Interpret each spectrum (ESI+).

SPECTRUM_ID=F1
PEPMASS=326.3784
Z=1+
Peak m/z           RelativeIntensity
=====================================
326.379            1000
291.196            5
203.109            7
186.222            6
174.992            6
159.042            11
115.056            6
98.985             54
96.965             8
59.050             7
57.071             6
Ion formula probably C22H48N+. RT 1211 s. Energy setting: 27.5.

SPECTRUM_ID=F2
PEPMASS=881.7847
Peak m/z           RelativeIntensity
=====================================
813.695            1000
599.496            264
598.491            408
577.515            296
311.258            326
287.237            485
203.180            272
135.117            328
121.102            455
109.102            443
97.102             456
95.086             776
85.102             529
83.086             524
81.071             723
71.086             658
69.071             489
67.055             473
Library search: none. Formula: undetermined. Fragments with one fitting formula: 109.102 C8H13+, 97.102 C7H13+, 95.086 C7H11+, 85.102 C6H13+, 83.086 C6H11+, 81.071 C6H9+, 71.086 C5H11+, 69.071 C5H9+, 67.055 C5H7+. The spectrum may be mixed. RT 1214 s. Energy setting: 27.5.

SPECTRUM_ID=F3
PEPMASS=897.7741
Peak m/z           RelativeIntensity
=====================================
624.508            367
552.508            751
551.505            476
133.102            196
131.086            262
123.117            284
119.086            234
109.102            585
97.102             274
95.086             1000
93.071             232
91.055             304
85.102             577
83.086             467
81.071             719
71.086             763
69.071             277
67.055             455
Ion formula probably C57H102NO6+. RT 1218 s. Energy setting: 27.5.

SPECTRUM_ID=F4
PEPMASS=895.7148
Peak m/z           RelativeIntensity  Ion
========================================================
827.712            978
578.523            550                C39H71K+•
137.133            273                C10H17+
135.117            527
123.117            407
121.102            519
111.117            272                C8H15+
109.102            630                C8H13+
97.102             622                C7H13+
96.963             407
95.086             1000               C7H11+
93.071             260                C7H9+
85.102             683                C6H13+
83.086             667                C6H11+
81.071             849                C6H9+
71.086             680                C5H11+
69.071             444                C5H9+
67.055             552                C5H7+
Ion formula probably C55H100KO6+. RT 1218 s. Energy setting: 27.5.

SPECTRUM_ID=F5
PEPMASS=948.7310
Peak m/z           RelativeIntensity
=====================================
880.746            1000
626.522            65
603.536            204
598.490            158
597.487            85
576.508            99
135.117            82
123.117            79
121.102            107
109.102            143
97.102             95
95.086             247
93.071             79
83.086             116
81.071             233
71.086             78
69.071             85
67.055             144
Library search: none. Formula: undetermined. Fragments with one fitting formula: 109.102 C8H13+, 97.102 C7H13+, 95.086 C7H11+, 93.071 C7H9+, 83.086 C6H11+, 81.071 C6H9+, 71.086 C5H11+, 69.071 C5H9+, 67.055 C5H7+. The spectrum may be mixed. RT 1219 s. Energy setting: 27.5.

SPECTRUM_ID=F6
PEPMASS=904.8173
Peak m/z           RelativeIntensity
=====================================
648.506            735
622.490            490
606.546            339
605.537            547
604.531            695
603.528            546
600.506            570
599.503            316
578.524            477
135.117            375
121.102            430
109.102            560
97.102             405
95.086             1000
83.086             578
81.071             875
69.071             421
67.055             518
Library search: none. Formula: undetermined. Fragments with one fitting formula: 109.102 C8H13+, 97.102 C7H13+, 95.086 C7H11+, 83.086 C6H11+, 81.071 C6H9+, 69.071 C5H9+, 67.055 C5H7+. The spectrum may be mixed. RT 1221 s. Energy setting: 27.5.

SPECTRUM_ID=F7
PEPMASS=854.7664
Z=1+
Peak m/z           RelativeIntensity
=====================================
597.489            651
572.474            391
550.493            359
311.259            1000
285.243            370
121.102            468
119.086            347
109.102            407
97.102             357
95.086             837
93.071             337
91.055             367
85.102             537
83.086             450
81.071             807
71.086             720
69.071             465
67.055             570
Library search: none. Formula: undetermined. Fragments with one fitting formula: 119.086 C9H11+, 109.102 C8H13+, 97.102 C7H13+, 95.086 C7H11+, 93.071 C7H9+, 91.055 C7H7+, 85.102 C6H13+, 83.086 C6H11+, 81.071 C6H9+, 71.086 C5H11+, 69.071 C5H9+, 67.055 C5H7+. Commonly read as 91.055 (benzyl or tropylium), though other structures fit. RT 1221 s. Energy setting: 27.5.

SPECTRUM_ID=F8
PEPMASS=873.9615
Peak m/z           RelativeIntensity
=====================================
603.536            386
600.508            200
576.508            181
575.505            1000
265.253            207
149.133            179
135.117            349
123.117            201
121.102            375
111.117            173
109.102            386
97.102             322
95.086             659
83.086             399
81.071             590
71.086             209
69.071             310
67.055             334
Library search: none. Formula: undetermined. Fragments with one fitting formula: 149.133 C11H17+, 111.117 C8H15+, 109.102 C8H13+, 97.102 C7H13+, 95.086 C7H11+, 83.086 C6H11+, 81.071 C6H9+, 71.086 C5H11+, 69.071 C5H9+, 67.055 C5H7+. The spectrum may be mixed. RT 1221 s. Energy setting: 27.5.

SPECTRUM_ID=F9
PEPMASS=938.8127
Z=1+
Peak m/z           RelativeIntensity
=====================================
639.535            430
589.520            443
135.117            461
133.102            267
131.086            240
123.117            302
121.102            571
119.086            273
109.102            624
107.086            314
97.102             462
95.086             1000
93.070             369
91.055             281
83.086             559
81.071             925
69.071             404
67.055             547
Ion formula probably C60H106NO6+. RT 1223 s. Energy setting: 27.5.

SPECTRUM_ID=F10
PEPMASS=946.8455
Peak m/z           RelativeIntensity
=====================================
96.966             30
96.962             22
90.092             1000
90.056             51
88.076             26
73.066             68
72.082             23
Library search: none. Formula: undetermined. Fragments with one fitting formula: 90.092 C4H12NO+, 90.056 C3H8NO2+, 73.066 C4H9O+. RT 1224 s. Energy setting: 27.5.

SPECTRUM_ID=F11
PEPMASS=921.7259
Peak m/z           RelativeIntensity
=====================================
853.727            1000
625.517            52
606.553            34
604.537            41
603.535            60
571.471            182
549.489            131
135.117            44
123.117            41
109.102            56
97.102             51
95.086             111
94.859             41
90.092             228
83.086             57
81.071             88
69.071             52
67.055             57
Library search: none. Formula: undetermined. Fragments with one fitting formula: 109.102 C8H13+, 97.102 C7H13+, 95.086 C7H11+, 90.092 C4H12NO+, 83.086 C6H11+, 81.071 C6H9+, 69.071 C5H9+, 67.055 C5H7+. RT 1224 s. Energy setting: 27.5.

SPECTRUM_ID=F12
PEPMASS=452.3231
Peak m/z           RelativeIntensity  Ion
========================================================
317.197            227
255.160            116
239.149            214
217.107            226
177.113            96                 C8H17O4+
173.082            166                C8H13O4+
163.133            921                C8H19O3+ (*OCCOCCOCCCC)
157.086            166                C8H13O3+
155.071            561                C8H11O3+
149.117            163                C7H17O3+
145.123            622                C8H17O2+ (*CCOCCOCCCC)
133.086            564                C6H13O3+
107.071            185                C4H11O3+
101.097            86                 C6H13O+ (*CCOCCCC)
96.966             70
96.963             118
89.060             1000               C4H9O2+
57.071             101                C4H9+ (*CCCC)
[M+NH4]+ of C22H42O8, probably Bis[2-(2-butoxyethoxy)ethyl] hexandioate, CCCCOCCOCCOC(=O)CCCCC(=O)OCCOCCOCCCC. Confidence 0.72. RT 1224 s. Energy setting: 27.5.
Structure candidates for C22H42O8 [M+NH4]+, most likely first: Bis[2-(2-butoxyethoxy)ethyl] hexandioate, CCCCOCCOCCOC(=O)CCCCC(=O)OCCOCCOCCCC (72%); not listed (28%)

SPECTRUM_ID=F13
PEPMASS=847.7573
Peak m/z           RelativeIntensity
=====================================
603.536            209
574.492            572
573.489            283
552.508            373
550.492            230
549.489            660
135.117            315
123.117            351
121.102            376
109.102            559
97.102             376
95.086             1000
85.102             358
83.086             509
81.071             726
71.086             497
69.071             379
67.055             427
Ion formula probably C53H100NO6+. RT 1225 s. Energy setting: 27.5.

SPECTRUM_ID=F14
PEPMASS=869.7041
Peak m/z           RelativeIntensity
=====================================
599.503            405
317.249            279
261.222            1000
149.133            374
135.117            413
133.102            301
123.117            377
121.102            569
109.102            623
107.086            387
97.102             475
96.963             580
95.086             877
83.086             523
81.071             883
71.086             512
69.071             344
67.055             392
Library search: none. Formula: undetermined. Fragments with one fitting formula: 149.133 C11H17+, 133.102 C10H13+, 109.102 C8H13+, 107.086 C8H11+, 97.102 C7H13+, 95.086 C7H11+, 83.086 C6H11+, 81.071 C6H9+, 71.086 C5H11+, 69.071 C5H9+, 67.055 C5H7+. RT 1227 s. Energy setting: 27.5.

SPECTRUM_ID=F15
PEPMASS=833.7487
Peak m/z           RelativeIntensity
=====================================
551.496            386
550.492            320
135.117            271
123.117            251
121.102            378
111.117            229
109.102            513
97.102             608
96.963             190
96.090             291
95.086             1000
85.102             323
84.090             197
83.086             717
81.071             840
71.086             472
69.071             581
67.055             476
Ion formula probably C53H99O6+. RT 1228 s. Energy setting: 27.5.

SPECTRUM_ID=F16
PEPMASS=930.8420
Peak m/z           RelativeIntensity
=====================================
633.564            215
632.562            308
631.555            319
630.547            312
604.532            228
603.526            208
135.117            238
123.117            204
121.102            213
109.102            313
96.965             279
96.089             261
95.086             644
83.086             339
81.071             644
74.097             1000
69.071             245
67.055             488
Ion formula probably C59H110NO6+. The selected precursor is its M+2 isotope peak. Confidence 0.77. RT 1229 s. Energy setting: 27.5.

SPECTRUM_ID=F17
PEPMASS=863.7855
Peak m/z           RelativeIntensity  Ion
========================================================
604.537            346
576.508            303
564.508            950
563.504            505
135.117            303
123.117            387
121.102            388
111.117            324                C8H15+
109.102            726                C8H13+
97.102             575                C7H13+
96.090             261
95.086             1000               C7H11+
85.102             325                C6H13+
83.086             688                C6H11+
81.071             823                C6H9+
71.086             350                C5H11+
69.071             501                C5H9+
67.055             491                C5H7+
Ion formula probably C53H103N2O6+. Another ion of the same compound would help confirm this. Confidence 0.67. RT 1231 s. Energy setting: 27.5.

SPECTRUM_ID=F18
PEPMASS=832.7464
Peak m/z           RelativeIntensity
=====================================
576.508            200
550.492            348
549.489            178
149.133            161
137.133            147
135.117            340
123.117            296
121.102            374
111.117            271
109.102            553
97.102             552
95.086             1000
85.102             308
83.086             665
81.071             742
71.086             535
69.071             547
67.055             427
Ion formula probably C53H99O6+. RT 1231 s. Energy setting: 27.5.

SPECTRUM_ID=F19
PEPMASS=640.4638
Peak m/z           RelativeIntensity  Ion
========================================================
339.290            96                 C21H39O3+
239.150            77                 C10H23O6+
191.180            202                C14H23+
177.112            168                C8H17O4+
149.133            146                C11H17+
149.118            79                 C7H17O3+
135.117            1000
133.086            435                C6H13O3+
121.102            231
109.102            118                C8H13+
107.086            187                C8H11+
96.966             258
96.962             170
95.086             150                C7H11+
89.060             559                C4H9O2+
83.086             150                C6H11+
81.071             121                C6H9+
69.071             121                C5H9+
Ion formula probably C32H66NO11+. This spectrum alone may not be enough to confirm it. Confidence 0.79. RT 1232 s. Energy setting: 27.5.

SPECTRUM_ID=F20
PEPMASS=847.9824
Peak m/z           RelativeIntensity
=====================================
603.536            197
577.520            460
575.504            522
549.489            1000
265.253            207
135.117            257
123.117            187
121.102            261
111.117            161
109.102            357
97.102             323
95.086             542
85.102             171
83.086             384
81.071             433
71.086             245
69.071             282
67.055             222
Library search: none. Formula: undetermined. Fragments with one fitting formula: 111.117 C8H15+, 109.102 C8H13+, 97.102 C7H13+, 95.086 C7H11+, 85.102 C6H13+, 83.086 C6H11+, 81.071 C6H9+, 71.086 C5H11+, 69.071 C5H9+, 67.055 C5H7+. The spectrum may be mixed. RT 1234 s. Energy setting: 27.5.

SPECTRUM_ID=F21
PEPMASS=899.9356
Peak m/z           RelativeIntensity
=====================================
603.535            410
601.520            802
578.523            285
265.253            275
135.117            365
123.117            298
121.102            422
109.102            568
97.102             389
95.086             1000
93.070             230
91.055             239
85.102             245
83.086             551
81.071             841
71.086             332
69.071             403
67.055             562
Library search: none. Formula: undetermined. Fragments with one fitting formula: 109.102 C8H13+, 97.102 C7H13+, 95.086 C7H11+, 93.070 C7H9+, 91.055 C7H7+, 85.102 C6H13+, 83.086 C6H11+, 81.071 C6H9+, 71.086 C5H11+, 69.071 C5H9+, 67.055 C5H7+. Commonly read as 91.055 (benzyl or tropylium), though other structures fit. The spectrum may be mixed. RT 1234 s. Energy setting: 27.5.

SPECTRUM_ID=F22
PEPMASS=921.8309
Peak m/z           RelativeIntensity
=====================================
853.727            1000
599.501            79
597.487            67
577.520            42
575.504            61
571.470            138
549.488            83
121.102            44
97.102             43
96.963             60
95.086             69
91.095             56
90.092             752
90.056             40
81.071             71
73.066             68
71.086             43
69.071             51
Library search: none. Formula: undetermined. Fragments with one fitting formula: 95.086 C7H11+, 90.092 C4H12NO+, 81.071 C6H9+, 73.066 C4H9O+, 69.071 C5H9+. The spectrum may be mixed. RT 1235 s. Energy setting: 27.5.

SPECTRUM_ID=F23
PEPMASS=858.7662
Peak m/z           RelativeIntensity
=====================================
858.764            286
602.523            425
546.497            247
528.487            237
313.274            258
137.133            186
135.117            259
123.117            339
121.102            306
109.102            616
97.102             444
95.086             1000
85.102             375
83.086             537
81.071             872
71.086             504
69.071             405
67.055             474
Ion formula probably C55H101O6+. RT 1236 s. Energy setting: 27.5.

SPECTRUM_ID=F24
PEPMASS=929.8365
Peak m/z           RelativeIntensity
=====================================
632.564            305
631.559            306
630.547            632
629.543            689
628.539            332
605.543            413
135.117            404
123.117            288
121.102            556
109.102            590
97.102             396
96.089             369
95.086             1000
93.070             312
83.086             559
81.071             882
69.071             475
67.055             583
Ion formula probably C59H110NO6+. The selected precursor is its M+1 isotope peak. Confidence 0.88. RT 1239 s. Energy setting: 27.5.

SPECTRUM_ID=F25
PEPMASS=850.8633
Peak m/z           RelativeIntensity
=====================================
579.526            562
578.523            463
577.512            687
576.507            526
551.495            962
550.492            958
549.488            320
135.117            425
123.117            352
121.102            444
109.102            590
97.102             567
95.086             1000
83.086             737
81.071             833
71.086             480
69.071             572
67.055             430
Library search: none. Formula: undetermined. Fragments with one fitting formula: 109.102 C8H13+, 97.102 C7H13+, 95.086 C7H11+, 83.086 C6H11+, 81.071 C6H9+, 71.086 C5H11+, 69.071 C5H9+, 67.055 C5H7+. The spectrum may be mixed. RT 1239 s. Energy setting: 27.5.

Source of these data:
Organism: Homo sapiens
Acquired on: Thermo Q Exactive Orbitrap
Material: adipose tissue
Extract: hexane phase (neutral lipids)
Clinical group: healthy
This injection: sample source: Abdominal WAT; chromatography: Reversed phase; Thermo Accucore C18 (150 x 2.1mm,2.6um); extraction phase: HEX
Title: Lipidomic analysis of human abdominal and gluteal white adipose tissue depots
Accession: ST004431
